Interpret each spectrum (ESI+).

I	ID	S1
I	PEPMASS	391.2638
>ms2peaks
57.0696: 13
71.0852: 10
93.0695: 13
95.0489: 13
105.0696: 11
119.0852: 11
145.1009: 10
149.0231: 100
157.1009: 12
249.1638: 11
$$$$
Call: The ion is C27H35O2+. Another ion of the same compound would help confirm this. Some main peaks are unassigned, so the spectrum may be mixed.

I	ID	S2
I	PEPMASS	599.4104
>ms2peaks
119.0855: 12 = C9H11+
121.1012: 12 = C9H13+
147.0805: 19 = C10H11O+
157.1012: 14 = C12H13+
165.0912: 98 = C10H13O2+
183.1172: 11 = C14H15+
203.1433: 39 = C14H19O+
221.1539: 100 = C14H21O2+
247.1696: 21 = C16H23O2+
287.2013: 16
$$$$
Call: Ion formula probably C40H55O4+. Estimated probability 0.76.

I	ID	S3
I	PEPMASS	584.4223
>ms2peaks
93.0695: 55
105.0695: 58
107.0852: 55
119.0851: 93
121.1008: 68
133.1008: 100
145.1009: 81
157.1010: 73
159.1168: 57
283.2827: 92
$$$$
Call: Low-mass fragments fit 159.1168 C12H15+, 157.1010 C12H13+, 145.1009 C11H13+, 133.1008 C10H13+, 121.1008 C9H13+, 119.0851 C9H11+, 107.0852 C8H11+, 105.0695 C8H9+, 93.0695 C7H9+. Formula: undetermined. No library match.

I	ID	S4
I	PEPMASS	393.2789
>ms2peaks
81.0695: 60 = C6H9+
93.0695: 98 = C7H9+
95.0852: 62 = C7H11+
105.0695: 77 = C8H9+
107.0852: 71 = C8H11+
119.0851: 100 = C9H11+
133.1008: 62 = C10H13+
145.1008: 91 = C11H13+
157.1009: 55 = C12H13+
159.1166: 61 = C12H15+
$$$$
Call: C27H37O2+; most likely C27H36O2 as [M+H]+. No structure assigned. Likely class: Prenol lipids. Estimated probability 0.75.
Ranked candidates for C27H36O2 [M+H]+: 3-hydroxy-10'-apo-alpha-carotenal, CC(C=CC=O)=CC=CC=C(C)C=CC=C(C)C=CC1C(C)=CC(O)CC1(C)C (37%) | not listed (63%)

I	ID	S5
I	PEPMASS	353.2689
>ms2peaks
67.0539: 76 = C5H7+
79.0539: 34 = C6H7+
81.0695: 100 = C6H9+
93.0695: 64 = C7H9+
95.0851: 80 = C7H11+
107.0852: 52 = C8H11+
109.1008: 49 = C8H13+
121.1008: 53 = C9H13+
135.1164: 52 = C10H15+
261.2209: 32 = C18H29O+ (C3H8O3 lost)
$$$$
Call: Tentatively the lipid MG 18:3 (C21H36O4, [M+H]+). Estimated probability 0.57.

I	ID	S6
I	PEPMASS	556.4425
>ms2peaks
71.0852: 13 = C5H11+
73.0646: 3
85.1009: 7 = C6H13+
87.0437: 10 = C4H7O2+
89.0593: 100 = C4H9O2+
133.0855: 54 = C6H13O3+
177.1125: 9 = C8H17O4+
204.8513: 3
$$$$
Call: [M+NH4]+ of C28H58O9; probably Octaethylene glycol monododecyl ether, CCCCCCCCCCCCOCCOCCOCCOCCOCCOCCOCCOCCO or a near isomer. Likely class: Organooxygen compounds. Estimated probability 0.73.
Ranked candidates for C28H58O9 [M+NH4]+: Octaethylene glycol monododecyl ether, CCCCCCCCCCCCOCCOCCOCCOCCOCCOCCOCCOCCO (73%) | not listed (27%)

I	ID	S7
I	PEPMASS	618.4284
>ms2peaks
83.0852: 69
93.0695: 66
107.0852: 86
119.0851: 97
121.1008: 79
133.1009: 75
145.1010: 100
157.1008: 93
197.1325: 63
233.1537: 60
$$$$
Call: Low-mass fragments fit 157.1008 C12H13+, 145.1010 C11H13+, 133.1009 C10H13+, 121.1008 C9H13+, 119.0851 C9H11+, 107.0852 C8H11+, 93.0695 C7H9+, 83.0852 C6H11+. Ranked ion formulas (unconfirmed): C36H61NO5P+ (score 0.20, explains 100%). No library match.

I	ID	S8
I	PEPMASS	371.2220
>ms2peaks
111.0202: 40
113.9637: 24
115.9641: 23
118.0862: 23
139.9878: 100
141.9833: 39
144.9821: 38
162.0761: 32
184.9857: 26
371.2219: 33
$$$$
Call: The ion is C23H31O4+. This scan alone may not settle the call. Some main peaks are unassigned, so the spectrum may be mixed.

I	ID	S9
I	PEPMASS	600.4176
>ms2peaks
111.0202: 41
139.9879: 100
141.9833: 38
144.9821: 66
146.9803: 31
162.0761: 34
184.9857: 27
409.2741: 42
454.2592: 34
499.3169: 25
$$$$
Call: Low-mass fragments fit 162.0761 C6H12NO4+. Formula: undetermined. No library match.

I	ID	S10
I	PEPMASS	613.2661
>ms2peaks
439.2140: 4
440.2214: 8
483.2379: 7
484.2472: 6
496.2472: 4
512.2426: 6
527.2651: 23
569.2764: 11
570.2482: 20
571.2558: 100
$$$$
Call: Neutral losses: C3H2O3 to 527.2651. Ranked ion formulas (unconfirmed): C28H46NaO11S+ (score 0.32, explains 97%); C34H37N4O7+ (score 0.08, explains 94%). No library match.

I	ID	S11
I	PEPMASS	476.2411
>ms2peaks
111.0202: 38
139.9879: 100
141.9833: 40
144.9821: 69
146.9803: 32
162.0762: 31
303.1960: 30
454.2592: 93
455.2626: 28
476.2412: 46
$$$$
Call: Ion formula probably C27H35NNaO5+. Another ion of the same compound would help confirm this. Some main peaks are unassigned, so the spectrum may be mixed.

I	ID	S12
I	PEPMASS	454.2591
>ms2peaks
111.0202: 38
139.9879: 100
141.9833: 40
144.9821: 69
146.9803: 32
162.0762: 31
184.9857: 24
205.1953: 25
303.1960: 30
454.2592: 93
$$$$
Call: Ion formula probably C27H36NO5+. This scan alone may not settle the call. Some main peaks are unassigned, so the spectrum may be mixed.

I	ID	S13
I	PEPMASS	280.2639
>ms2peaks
55.0540: 41 = C4H7+
57.0697: 100 = C4H9+
67.0540: 33 = C5H7+
69.0696: 71 = C5H9+
81.0332: 48 = C5H5O+ (C13H29N lost)
81.0696: 42 = C6H9+ (C12H25NO lost)
83.0852: 35 = C6H11+ (C12H23NO lost)
95.0488: 24 = C6H7O+ (C12H27N lost)
95.0852: 38 = C7H11+ (C11H23NO lost)
280.2639: 67 = precursor
$$$$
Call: Tentatively the lipid FA 14:2 amide of isobutylamine (C18H33NO, [M+H]+). Estimated probability 0.67.

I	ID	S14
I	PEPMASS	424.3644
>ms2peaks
57.0697: 16 = C4H9+
71.0852: 11 = C5H11+
73.0645: 3
85.1009: 7 = C6H13+
87.0438: 3
89.0594: 100
133.0856: 39
177.1123: 3
239.1496: 4
288.2279: 2
$$$$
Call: Tentatively Laureth-5, CCCCCCCCCCCCOCCOCCOCCOCCOCCO or a related isomer (C22H46O6, [M+NH4]+). Estimated probability 0.68.
Ranked candidates for C22H46O6 [M+NH4]+: Laureth-5, CCCCCCCCCCCCOCCOCCOCCOCCOCCO (68%) | CCCCCC(C)CCCCCOCCOCCOCCOCCOCCO (7%) | CCCCCCCCC(C)CCOCCOCCOCCOCCOCCO (6%) | CCCCCCC(C)CCCCOCCOCCOCCOCCOCCO (3%) | not listed (16%)

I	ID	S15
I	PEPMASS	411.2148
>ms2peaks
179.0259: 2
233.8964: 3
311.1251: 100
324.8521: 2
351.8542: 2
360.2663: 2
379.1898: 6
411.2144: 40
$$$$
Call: Ranked ion formulas (unconfirmed): C18H36O8P+ (score 0.27, explains 58%). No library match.

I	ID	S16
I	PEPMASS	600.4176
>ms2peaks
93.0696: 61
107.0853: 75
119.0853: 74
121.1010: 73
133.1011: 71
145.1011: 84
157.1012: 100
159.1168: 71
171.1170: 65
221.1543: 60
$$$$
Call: Low-mass fragments fit 171.1170 C13H15+, 159.1168 C12H15+, 157.1012 C12H13+, 145.1011 C11H13+, 133.1011 C10H13+, 121.1010 C9H13+, 119.0853 C9H11+, 107.0853 C8H11+, 93.0696 C7H9+. Ranked ion formulas (unconfirmed): C36H59NO4P+ (score 0.14, explains 96%). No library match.

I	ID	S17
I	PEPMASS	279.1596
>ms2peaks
57.0695: 23 = C4H9+
121.0279: 2
149.0229: 100 = C8H5O3+ (C8H18O lost)
201.0463: 4
219.0569: 20
$$$$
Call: [M+H]+ of C16H22O4; probably Dibutyl phthalate, CCCCOC(=O)c1ccccc1C(=O)OCCCC or a near isomer. Estimated probability 0.82.
Ranked candidates for C16H22O4 [M+H]+: Dibutyl phthalate, CCCCOC(=O)c1ccccc1C(=O)OCCCC (82%) | Diisobutyl phthalate, CC(C)COC(=O)c1ccccc1C(=O)OCC(C)C (6%) | not listed (12%)

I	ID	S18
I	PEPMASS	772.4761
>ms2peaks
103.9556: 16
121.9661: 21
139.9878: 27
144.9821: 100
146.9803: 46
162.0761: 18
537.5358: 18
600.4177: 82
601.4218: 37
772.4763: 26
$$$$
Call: Low-mass fragments fit 162.0761 C6H12NO4+. Formula: undetermined. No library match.

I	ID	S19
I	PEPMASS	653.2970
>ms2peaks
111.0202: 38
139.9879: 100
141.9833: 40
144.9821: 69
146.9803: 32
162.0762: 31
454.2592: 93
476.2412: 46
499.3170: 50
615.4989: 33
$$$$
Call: Low-mass fragments fit 162.0762 C6H12NO4+. Formula: undetermined. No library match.

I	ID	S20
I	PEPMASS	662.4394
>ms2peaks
67.0541: 42 = C5H7+
69.0697: 38 = C5H9+
81.0697: 68 = C6H9+
83.0853: 55 = C6H11+
95.0853: 55 = C7H11+
109.1010: 32 = C8H13+
149.1323: 89 = C11H17+
167.1430: 48 = C11H19O+
241.1797: 49 = C14H25O3+
521.4194: 100 = C32H57O5+ (C2H8NO4P lost)
$$$$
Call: Ion formula probably C34H65NO9P+.

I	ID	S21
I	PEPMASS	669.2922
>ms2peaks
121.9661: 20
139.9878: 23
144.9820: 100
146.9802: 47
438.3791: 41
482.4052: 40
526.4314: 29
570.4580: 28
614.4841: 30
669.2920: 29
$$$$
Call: Formula: undetermined. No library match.

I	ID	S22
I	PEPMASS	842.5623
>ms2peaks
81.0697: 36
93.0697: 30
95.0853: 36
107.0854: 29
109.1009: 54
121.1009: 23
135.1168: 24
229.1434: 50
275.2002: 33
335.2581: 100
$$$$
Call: Low-mass fragments fit 135.1168 C10H15+, 121.1009 C9H13+, 109.1009 C8H13+, 107.0854 C8H11+, 95.0853 C7H11+, 93.0697 C7H9+, 81.0697 C6H9+. Formula: undetermined. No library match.

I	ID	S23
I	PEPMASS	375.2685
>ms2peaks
81.0696: 69 = C6H9+
93.0695: 92 = C7H9+
95.0852: 60 = C7H11+
105.0696: 94 = C8H9+
107.0852: 67 = C8H11+
119.0852: 100 = C9H11+
121.1008: 81 = C9H13+
131.0852: 55 = C10H11+
133.1009: 56 = C10H13+
145.1009: 81 = C11H13+
$$$$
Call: Ion formula probably C27H35O+. Estimated probability 0.74.
Ranked candidates: 3-hydroxy-10'-apo-alpha-carotenal, CC(C=CC=O)=CC=CC=C(C)C=CC=C(C)C=CC1C(C)=CC(O)CC1(C)C as [M+H-H2O]+ (13%) | CC(C=CC=O)=CC=CC=C(C)C=CC=C(C)C=CC1C(C)=CC=CC1(C)C as [M+H]+ (in silico) (9%) | not listed (78%)

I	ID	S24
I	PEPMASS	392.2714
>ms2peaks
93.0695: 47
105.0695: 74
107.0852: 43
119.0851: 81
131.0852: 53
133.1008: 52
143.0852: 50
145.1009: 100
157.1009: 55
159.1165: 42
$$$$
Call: Low-mass fragments fit 159.1165 C12H15+, 157.1009 C12H13+, 145.1009 C11H13+, 143.0852 C11H11+, 133.1008 C10H13+, 131.0852 C10H11+, 119.0851 C9H11+, 107.0852 C8H11+, 105.0695 C8H9+, 93.0695 C7H9+. Formula: undetermined. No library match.

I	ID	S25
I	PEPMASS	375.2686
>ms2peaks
81.0696: 59 = C6H9+
93.0696: 100 = C7H9+
95.0852: 52 = C7H11+
105.0696: 98 = C8H9+
107.0853: 63 = C8H11+
119.0853: 91 = C9H11+
121.1010: 80 = C9H13+
131.0854: 55 = C10H11+
145.1011: 82 = C11H13+
157.1011: 53 = C12H13+
$$$$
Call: Ion formula probably C27H35O+. Estimated probability 0.74.
Ranked candidates: 3-hydroxy-10'-apo-alpha-carotenal, CC(C=CC=O)=CC=CC=C(C)C=CC=C(C)C=CC1C(C)=CC(O)CC1(C)C as [M+H-H2O]+ (13%) | CC(C=CC=O)=CC=CC=C(C)C=CC=C(C)C=CC1C(C)=CC=CC1(C)C as [M+H]+ (in silico) (9%) | not listed (78%)

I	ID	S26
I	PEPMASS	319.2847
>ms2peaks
57.0697: 83 = C4H9+
71.0853: 49 = C5H11+
85.1011: 20 = C6H13+
89.0594: 100
90.8797: 6
191.0659: 7
221.0824: 7
222.0848: 22
244.8355: 6
278.0770: 7
$$$$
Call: [M+H]+ of C18H38O4; probably Triethylene Glycol Monododecyl Ether, CCCCCCCCCCCCOCCOCCOCCO or a near isomer. Estimated probability 0.74.
Ranked candidates for C18H38O4 [M+H]+: Triethylene Glycol Monododecyl Ether, CCCCCCCCCCCCOCCOCCOCCO (74%) | not listed (26%)

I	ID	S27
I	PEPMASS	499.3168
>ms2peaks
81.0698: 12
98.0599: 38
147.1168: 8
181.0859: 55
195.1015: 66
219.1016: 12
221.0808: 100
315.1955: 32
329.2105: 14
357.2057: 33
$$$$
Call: Ranked ion formulas (unconfirmed): C29H43N2O5+ (score 0.64, explains 97%). Under C29H43N2O5+: peaks explained: 357.2057 C22H29O4+, 329.2105 C21H29O3+, 315.1955 C20H27O3+, 221.0808 C12H13O4+, 219.1016 C13H15O3+, 195.1015 C11H15O3+, 181.0859 C10H13O3+, 147.1168 C11H15+, 98.0599 C5H8NO+, 81.0698 C6H9+. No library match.

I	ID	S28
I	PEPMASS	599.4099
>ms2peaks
93.0695: 34 = C7H9+
107.0853: 34 = C8H11+
119.0852: 32 = C9H11+
121.1009: 39 = C9H13+
145.1011: 40 = C11H13+
157.1009: 36 = C12H13+
165.0910: 100 = C10H13O2+
203.1432: 48 = C14H19O+
221.1541: 81 = C14H21O2+
233.1542: 40
$$$$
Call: Ion formula probably C40H55O4+. Estimated probability 0.81.

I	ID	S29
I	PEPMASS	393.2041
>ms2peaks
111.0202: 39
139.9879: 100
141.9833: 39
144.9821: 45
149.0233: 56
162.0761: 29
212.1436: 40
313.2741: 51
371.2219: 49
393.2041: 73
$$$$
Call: Low-mass fragments fit 162.0761 C6H12NO4+. Formula: undetermined. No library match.

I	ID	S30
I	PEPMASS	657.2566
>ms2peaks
441.1918: 8 = C26H25N4O3+
467.1738: 3
468.1790: 4
469.1872: 5 = C27H25N4O4+ (C8H12O5 lost)
496.1705: 16 = C25H26N3O8+ (C10H11NO lost)
497.1818: 3
509.1838: 3
569.2371: 25 = C32H33N4O6+ (C3H4O3 lost)
597.2342: 100 = C33H33N4O7+ (C2H4O2 lost)
657.2620: 5 = precursor
$$$$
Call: C35H37N4O9+; most likely C35H36N4O9 as [M+H]+. No structure assigned. Likely class: Tetrapyrroles and derivatives. Estimated probability 0.72.

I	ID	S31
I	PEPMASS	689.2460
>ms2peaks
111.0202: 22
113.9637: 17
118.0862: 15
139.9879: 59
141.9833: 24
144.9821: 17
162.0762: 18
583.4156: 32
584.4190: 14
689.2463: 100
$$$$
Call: Low-mass fragments fit 162.0762 C6H12NO4+, 118.0862 C5H12NO2+. Formula: undetermined. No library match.

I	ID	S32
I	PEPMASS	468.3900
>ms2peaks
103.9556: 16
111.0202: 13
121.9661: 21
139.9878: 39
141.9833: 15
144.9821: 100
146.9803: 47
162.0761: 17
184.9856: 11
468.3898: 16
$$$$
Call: The ion is C24H54NO7+. This scan alone may not settle the call. Some main peaks are unassigned, so the spectrum may be mixed.

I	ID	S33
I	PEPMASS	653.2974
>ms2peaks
486.2015: 15 = C28H28N3O5+ (C9H13NO2 lost)
523.2697: 44
551.2650: 92 = C33H35N4O4+ (C4H6O3 lost)
565.2787: 29 = C34H37N4O4+ (C3H4O3 lost)
575.2653: 63 = C35H35N4O4+ (C2H6O3 lost)
579.2602: 75 = C34H35N4O5+ (C3H6O2 lost)
583.2910: 100 = C34H39N4O5+ (C3H2O2 lost)
593.2751: 22 = C35H37N4O5+ (C2H4O2 lost)
610.2802: 10
611.2868: 53
$$$$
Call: Ion formula probably C37H41N4O7+. The call may need more than this one scan. Estimated probability 0.66.

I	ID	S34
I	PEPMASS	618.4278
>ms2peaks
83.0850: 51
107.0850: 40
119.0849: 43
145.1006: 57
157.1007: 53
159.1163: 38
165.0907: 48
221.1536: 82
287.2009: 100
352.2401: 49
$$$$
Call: Low-mass fragments fit 159.1163 C12H15+, 157.1007 C12H13+, 145.1006 C11H13+, 119.0849 C9H11+, 107.0850 C8H11+, 83.0850 C6H11+. Ranked ion formulas (unconfirmed): C38H56N3O4+ (score 0.35, explains 100%). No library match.
